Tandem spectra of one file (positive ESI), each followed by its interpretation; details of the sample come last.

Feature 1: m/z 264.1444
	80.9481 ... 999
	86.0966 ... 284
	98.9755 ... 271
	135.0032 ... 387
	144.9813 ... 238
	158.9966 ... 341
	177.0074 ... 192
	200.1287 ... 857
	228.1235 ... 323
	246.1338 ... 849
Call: Ion formula probably C11H22NO6+. Some main peaks are unassigned, so the spectrum may be mixed. Observed at 0.4 min.

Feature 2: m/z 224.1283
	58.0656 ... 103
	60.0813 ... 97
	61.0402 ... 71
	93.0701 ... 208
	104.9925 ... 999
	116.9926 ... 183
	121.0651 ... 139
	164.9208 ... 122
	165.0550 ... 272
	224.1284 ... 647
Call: Ion formula probably C12H18NO3+. Observed at 0.4 min.

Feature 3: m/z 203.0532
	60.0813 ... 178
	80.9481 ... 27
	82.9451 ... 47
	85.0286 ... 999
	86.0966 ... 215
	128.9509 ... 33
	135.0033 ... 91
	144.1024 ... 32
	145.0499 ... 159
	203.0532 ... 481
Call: Low-mass fragments fit 85.0286 C4H5O2+. No confident formula. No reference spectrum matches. Observed at 0.4 min.

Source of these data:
Sample origin: Homo sapiens
Acquired on: Q Exactive
Material: serum
Project: U19 T1000 Serum Untargeted Metabolomics
Tags: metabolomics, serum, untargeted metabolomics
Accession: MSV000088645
